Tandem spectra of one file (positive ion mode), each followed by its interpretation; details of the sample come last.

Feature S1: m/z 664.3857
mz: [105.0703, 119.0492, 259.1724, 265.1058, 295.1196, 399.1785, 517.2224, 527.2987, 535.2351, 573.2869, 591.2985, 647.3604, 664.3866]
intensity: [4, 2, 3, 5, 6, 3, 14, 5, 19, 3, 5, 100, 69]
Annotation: Mass differences fit NH3 to 647.3604. No confident formula. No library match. RT = 2.1 min

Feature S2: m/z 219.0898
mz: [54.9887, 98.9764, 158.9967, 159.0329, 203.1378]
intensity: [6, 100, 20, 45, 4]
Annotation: Reads as metal adduct ion. Estimated probability 0.71. RT = 1.8 min

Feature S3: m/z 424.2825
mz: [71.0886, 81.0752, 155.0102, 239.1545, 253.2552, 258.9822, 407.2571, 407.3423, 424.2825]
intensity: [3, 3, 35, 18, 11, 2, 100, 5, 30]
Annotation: Mass differences fit NH3 to 407.2571. Tentative formulas, best first: C20H43NO6P+ (47% of fragment height). If C20H43NO6P+: fragments: 407.2571 C20H40O6P+, 155.0102 C3H8O5P+. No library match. RT = 1.8 min

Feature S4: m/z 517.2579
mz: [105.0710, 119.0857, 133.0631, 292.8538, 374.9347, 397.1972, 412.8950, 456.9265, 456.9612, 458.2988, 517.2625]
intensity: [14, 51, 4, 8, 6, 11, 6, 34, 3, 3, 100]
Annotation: By mass alone: 119.0857 C9H11+, 105.0710 C8H9+. No confident formula. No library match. RT = 1.8 min

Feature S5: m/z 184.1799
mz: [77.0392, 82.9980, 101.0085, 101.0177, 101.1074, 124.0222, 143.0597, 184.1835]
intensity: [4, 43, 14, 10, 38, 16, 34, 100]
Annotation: By mass alone: 101.1074 C5H13N2+. No confident formula. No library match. RT = 1.8 min

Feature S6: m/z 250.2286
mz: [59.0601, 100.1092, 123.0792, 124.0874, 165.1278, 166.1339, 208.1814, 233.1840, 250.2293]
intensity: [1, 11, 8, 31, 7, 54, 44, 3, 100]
label: [null, null, "C6H9N3+•", "C6H10N3+", null, "C9H16N3+", "C12H22N3+", null, "C15H28N3+ (precursor)"]
Annotation: Likely formula C15H27N3 ([M+H]+, ion C15H28N3+). Estimated probability 0.86. RT = 2.2 min

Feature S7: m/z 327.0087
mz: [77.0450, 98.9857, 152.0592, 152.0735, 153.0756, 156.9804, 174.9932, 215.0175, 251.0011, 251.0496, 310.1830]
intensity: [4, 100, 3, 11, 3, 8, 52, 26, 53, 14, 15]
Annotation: Ion formula probably C9H19Cl3O4P+. RT = 2.2 min

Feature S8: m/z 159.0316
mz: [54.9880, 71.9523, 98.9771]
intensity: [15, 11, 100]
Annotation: Reads as inorganic or metal-containing ion. Estimated probability 0.80. RT = 2.2 min

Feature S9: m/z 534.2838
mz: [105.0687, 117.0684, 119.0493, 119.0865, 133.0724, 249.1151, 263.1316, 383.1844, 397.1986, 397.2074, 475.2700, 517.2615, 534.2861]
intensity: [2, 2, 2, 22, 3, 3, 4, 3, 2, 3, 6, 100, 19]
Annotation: Mass differences fit NH3 to 517.2615. By mass alone: 119.0865 C9H11+. No confident formula. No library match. RT = 1.8 min

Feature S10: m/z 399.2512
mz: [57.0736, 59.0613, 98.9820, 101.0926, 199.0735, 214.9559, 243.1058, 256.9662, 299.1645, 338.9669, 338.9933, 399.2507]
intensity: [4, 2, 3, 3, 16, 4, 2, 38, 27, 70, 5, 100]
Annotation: Ion formula probably C18H40O7P+. RT = 2.2 min

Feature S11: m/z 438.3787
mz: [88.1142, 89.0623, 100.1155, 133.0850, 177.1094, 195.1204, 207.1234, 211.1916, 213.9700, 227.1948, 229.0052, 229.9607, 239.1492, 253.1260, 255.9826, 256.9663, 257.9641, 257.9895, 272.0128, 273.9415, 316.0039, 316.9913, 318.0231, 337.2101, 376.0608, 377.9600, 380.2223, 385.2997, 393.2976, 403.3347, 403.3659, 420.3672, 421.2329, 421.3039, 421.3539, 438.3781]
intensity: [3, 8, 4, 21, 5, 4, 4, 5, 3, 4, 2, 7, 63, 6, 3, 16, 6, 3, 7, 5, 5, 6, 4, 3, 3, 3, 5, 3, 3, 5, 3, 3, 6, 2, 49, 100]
label: [null, null, null, null, null, null, "C9H19O5+", null, null, null, null, null, "C10H23O6+", null, null, null, null, null, null, null, null, null, null, null, null, null, null, null, null, null, null, "C23H50NO5+", null, null, "C23H49O6+", "C23H52NO6+ (precursor)"]
Annotation: Ion formula probably C23H52NO6+. Estimated probability 0.81. RT = 1.7 min

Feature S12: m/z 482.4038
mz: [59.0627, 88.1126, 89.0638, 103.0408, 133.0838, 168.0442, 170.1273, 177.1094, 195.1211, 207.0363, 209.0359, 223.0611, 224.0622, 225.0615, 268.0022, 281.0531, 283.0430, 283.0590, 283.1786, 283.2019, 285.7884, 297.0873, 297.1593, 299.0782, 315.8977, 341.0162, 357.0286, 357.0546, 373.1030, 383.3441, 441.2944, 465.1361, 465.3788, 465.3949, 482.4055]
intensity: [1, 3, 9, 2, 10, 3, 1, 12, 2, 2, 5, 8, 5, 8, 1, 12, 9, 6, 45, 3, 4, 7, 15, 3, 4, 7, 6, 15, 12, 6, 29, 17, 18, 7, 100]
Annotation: Ion formula probably C25H56NO7+. This scan alone may not settle the call. RT = 2.2 min

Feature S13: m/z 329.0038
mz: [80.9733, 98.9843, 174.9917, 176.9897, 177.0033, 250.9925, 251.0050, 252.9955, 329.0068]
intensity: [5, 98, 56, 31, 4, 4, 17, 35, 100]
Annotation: No confident formula. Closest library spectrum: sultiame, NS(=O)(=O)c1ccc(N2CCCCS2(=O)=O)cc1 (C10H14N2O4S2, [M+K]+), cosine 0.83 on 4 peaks; too weak to name it. RT = 2.2 min

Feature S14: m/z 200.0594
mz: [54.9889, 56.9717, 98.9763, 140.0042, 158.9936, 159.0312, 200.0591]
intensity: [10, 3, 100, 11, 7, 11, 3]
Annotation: Reads as calcium adduct ion (CaC7H14NO3+). Estimated probability 0.58. RT = 1.8 min

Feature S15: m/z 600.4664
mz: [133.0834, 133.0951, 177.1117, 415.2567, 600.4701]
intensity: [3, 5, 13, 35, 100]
label: [null, null, "C8H17O4+", "C18H39O10+", "C30H66NO10+ (precursor)"]
Annotation: Likely Polidocanol, CCCCCCCCCCCCOCCOCCOCCOCCOCCOCCOCCOCCOCCO or a close isomer (C30H62O10, [M+NH4]+). Class: Organooxygen compounds. Estimated probability 0.72. RT = 2.2 min.
Chance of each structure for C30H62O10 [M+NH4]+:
Polidocanol, CCCCCCCCCCCCOCCOCCOCCOCCOCCOCCOCCOCCOCCO: 0.72
CCCCCCCCCCCCC(O)COCCOCCOCCOCCOCCOCCOCCOCCO: 0.07
CCCCCCOCCOCCOCCOCCOCCOCCOCCOCCOCCOCCCCCC: 0.05
CCCCCCCOCCOCCOCCOCCOCCOCCOCCOCCOCCOCCCCC: 0.04
not listed: 0.12

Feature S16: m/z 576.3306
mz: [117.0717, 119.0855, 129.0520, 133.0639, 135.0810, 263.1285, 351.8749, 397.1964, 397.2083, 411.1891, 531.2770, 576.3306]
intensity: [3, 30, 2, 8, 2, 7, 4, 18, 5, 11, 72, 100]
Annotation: Mass differences fit C2H7N to 531.2770. By mass alone: 119.0855 C9H11+. No confident formula. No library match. RT = 2.2 min

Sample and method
Run details: material: lipid standards; run type: standard; method: reversed-phase LC-MS, positive mode, QTOF
Project: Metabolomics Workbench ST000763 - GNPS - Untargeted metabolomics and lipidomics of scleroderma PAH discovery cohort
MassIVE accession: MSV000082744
